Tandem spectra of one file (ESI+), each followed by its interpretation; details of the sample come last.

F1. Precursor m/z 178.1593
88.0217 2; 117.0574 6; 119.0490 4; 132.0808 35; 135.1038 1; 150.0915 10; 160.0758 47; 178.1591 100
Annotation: Best ion formula, uncertain: C12H20N+. This spectrum alone may not be enough to confirm it. Eluted at 2.4 min.

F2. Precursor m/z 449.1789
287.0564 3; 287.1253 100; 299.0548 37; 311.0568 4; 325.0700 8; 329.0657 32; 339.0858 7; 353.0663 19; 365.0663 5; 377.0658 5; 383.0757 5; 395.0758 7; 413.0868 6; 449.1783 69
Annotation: Losses from the precursor: C6H10O5 to 287.1253. Ion C21H30NaO9+, likely [M+Na]+ of C21H30O9; structure open. Eluted at 2.5 min.

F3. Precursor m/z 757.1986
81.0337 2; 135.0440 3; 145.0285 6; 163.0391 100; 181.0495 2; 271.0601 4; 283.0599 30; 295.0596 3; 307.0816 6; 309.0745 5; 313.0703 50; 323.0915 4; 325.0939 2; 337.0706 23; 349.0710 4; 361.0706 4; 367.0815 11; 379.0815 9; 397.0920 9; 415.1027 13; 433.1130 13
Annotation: Tentatively O=C(C=Cc1ccc(O)c(O)c1)OCC1OC(OC2C(c3c(O)cc4oc(-c5ccc(O)cc5)cc(=O)c4c3O)OC(CO)C(O)C2O)C(O)C(O)C1O or a related isomer (C36H36O18, [M+H]+). Likely class: Flavonoids. Eluted at 2.5 min.
Chance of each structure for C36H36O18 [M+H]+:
O=C(C=Cc1ccc(O)c(O)c1)OCC1OC(OC2C(c3c(O)cc4oc(-c5ccc(O)cc5)cc(=O)c4c3O)OC(CO)C(O)C2O)C(O)C(O)C1O: 23%
Isovitexin 7-O-(6'''-caffeoyl)-glucopyranoside, O=C(C=Cc1ccc(O)c(O)c1)OCC1OC(Oc2cc3oc(-c4ccc(O)cc4)cc(=O)c3c(O)c2C2OC(CO)C(O)C(O)C2O)C(O)C(O)C1O: 8%
not listed: 69%

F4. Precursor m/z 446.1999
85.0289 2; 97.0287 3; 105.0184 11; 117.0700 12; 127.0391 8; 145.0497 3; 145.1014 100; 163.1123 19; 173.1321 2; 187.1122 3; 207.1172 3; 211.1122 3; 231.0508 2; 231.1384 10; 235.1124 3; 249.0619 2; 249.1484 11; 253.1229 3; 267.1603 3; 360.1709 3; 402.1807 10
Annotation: Best ion formula, uncertain: C20H32NO10+. Eluted at 2.5 min.

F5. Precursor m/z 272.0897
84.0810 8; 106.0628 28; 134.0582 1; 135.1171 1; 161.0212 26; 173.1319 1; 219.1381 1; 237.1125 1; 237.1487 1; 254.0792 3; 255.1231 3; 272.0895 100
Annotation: Ion C13H15NNaO4+, likely [M+Na]+ of C13H15NO4; structure open. Eluted at 2.6 min.
Chance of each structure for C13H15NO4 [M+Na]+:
1-(3-hydroxybenzoyl)piperidine-2-carboxylic acid, O=C(O)C1CCCCN1C(=O)c1cccc(O)c1: 17%
not listed: 83%

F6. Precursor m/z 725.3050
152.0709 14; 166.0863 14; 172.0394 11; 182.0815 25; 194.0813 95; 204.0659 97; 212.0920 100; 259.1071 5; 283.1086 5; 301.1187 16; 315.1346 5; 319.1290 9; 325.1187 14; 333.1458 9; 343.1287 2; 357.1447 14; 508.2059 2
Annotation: Small ions: 152.0709 C8H10NO2+. Formula candidates: C39H46N2NaO10+ (100% of fragment height). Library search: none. Eluted at 2.6 min.

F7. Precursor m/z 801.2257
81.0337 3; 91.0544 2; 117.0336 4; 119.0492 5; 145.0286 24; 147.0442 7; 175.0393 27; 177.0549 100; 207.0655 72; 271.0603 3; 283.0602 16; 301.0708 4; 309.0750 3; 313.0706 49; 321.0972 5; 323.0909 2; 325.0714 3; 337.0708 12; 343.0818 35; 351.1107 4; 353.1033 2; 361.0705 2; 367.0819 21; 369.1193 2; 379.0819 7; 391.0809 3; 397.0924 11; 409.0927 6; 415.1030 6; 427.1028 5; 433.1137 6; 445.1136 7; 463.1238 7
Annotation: Tentatively 6'''-O-Sinapoylsaponarin, COc1cc(C=CC(=O)OCC2OC(Oc3cc4oc(-c5ccc(O)cc5)cc(=O)c4c(O)c3C3OC(CO)C(O)C(O)C3O)C(O)C(O)C2O)cc(OC)c1O or a related isomer (C38H40O19, [M+H]+). Likely class: Flavonoids. Eluted at 2.6 min.
Chance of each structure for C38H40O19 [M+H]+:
6'''-O-Sinapoylsaponarin, COc1cc(C=CC(=O)OCC2OC(Oc3cc4oc(-c5ccc(O)cc5)cc(=O)c4c(O)c3C3OC(CO)C(O)C(O)C3O)C(O)C(O)C2O)cc(OC)c1O: 15%
2''-O-(6-sinapoylglucosyl)isovitexin, COc1cc(C=CC(=O)OCC2OC(OC3C(c4c(O)cc5oc(-c6ccc(O)cc6)cc(=O)c5c4O)OC(CO)C(O)C3O)C(O)C(O)C2O)cc(OC)c1O: 9%
not listed: 76%

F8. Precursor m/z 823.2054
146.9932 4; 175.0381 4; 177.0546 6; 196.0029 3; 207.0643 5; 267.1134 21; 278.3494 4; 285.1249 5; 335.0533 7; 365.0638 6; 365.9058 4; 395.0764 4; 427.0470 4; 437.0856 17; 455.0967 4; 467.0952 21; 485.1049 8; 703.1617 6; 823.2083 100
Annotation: The ion is C38H40NaO19+. Likely class: Flavonoids. Eluted at 2.6 min.

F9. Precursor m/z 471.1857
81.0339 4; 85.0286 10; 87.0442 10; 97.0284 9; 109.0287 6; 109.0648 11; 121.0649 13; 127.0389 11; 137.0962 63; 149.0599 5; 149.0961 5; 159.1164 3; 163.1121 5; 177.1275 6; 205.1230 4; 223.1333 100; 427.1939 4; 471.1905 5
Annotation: Best ion formula, uncertain: C22H31O11+. Eluted at 2.6 min.

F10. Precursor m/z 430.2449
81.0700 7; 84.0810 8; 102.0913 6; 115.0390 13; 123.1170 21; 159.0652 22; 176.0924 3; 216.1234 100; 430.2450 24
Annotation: Likely COC(=O)CCC(=O)OCCN1C(C)(C)CC(OC(=O)CCC(=O)OC)CC1(C)C (C21H35NO8, [M+H]+). Likely class: Carboxylic acids and derivatives. Eluted at 2.6 min.
Chance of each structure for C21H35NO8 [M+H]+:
COC(=O)CCC(=O)OCCN1C(C)(C)CC(OC(=O)CCC(=O)OC)CC1(C)C: 78%
not listed: 22%

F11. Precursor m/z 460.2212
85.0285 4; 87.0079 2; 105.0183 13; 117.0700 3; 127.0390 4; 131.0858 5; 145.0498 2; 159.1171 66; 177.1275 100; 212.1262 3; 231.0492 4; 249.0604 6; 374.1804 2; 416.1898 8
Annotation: Small ions: 159.1171 C12H15+, 131.0858 C10H11+, 105.0183 C3H5O4+. Formula candidates: C18H38NO10S+ (87% of fragment height). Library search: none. Eluted at 2.7 min.

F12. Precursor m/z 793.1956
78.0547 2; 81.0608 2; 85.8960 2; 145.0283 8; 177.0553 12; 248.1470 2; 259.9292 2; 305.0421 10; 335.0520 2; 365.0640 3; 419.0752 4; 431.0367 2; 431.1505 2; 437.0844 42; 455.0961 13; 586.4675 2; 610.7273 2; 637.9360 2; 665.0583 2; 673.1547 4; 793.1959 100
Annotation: Tentatively 6'''-Feruloylsaponarin, COc1cc(C=CC(=O)OCC2OC(Oc3cc4oc(-c5ccc(O)cc5)cc(=O)c4c(O)c3C3OC(CO)C(O)C(O)C3O)C(O)C(O)C2O)ccc1O or a related isomer (C37H38O18, [M+Na]+). Likely class: Flavonoids. Eluted at 2.7 min.
Chance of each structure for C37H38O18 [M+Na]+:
2''-O-(6-feruloylglucosyl)isovitexin, COc1cc(C=CC(=O)OCC2OC(OC3C(c4c(O)cc5oc(-c6ccc(O)cc6)cc(=O)c5c4O)OC(CO)C(O)C3O)C(O)C(O)C2O)ccc1O: 27%
6'''-Feruloylsaponarin, COc1cc(C=CC(=O)OCC2OC(Oc3cc4oc(-c5ccc(O)cc5)cc(=O)c4c(O)c3C3OC(CO)C(O)C(O)C3O)C(O)C(O)C2O)ccc1O: 12%
not listed: 61%

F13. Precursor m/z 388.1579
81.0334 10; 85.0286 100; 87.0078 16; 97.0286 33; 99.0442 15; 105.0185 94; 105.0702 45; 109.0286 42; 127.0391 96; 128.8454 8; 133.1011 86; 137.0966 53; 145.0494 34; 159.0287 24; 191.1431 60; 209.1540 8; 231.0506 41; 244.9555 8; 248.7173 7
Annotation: Small ions: 137.0966 C9H13O+, 133.1011 C10H13+, 127.0391 C6H7O3+, 109.0286 C6H5O2+, 105.0702 C8H9+, 105.0185 C3H5O4+, 97.0286 C5H5O2+, 85.0286 C4H5O2+. Formula candidates: C15H27NNaO9+ (93% of fragment height). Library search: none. Eluted at 2.7 min.

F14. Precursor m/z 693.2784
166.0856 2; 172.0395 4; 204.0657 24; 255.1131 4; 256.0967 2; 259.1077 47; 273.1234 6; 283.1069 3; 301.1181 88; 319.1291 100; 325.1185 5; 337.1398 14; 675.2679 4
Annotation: Ion C35H41N4O11+, likely [M+H]+ of C35H40N4O11; structure open. Eluted at 2.8 min.

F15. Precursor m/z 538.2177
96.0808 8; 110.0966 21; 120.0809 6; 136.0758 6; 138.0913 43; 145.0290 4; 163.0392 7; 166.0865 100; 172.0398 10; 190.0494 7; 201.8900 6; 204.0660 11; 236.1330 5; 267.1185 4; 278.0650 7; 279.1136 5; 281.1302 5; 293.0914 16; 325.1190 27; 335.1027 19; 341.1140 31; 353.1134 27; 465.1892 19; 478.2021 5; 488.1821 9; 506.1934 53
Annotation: Ion C28H32N3O8+, likely [M+H]+ of C28H31N3O8; structure open. Eluted at 2.8 min.

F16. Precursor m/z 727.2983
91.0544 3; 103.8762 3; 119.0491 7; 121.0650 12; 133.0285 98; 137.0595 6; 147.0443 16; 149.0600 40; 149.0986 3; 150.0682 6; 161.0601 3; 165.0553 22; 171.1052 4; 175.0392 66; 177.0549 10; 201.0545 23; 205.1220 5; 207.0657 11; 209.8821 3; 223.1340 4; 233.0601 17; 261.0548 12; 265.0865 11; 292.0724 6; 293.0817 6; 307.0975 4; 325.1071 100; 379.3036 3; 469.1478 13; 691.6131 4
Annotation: Small ions: 121.0650 C8H9O+. Formula candidates: C38H47O14+ (100% of fragment height); C39H43N4O10+ (100% of fragment height). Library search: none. Eluted at 2.8 min.

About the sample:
Organism: Cucumis melo
MS platform: Q Exactive
Study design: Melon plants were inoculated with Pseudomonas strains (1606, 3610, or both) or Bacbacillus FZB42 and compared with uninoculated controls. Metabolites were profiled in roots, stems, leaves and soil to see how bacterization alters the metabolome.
Treatment: uninoculated control
Material: leaf 2
Data set: bacterized plants
MassIVE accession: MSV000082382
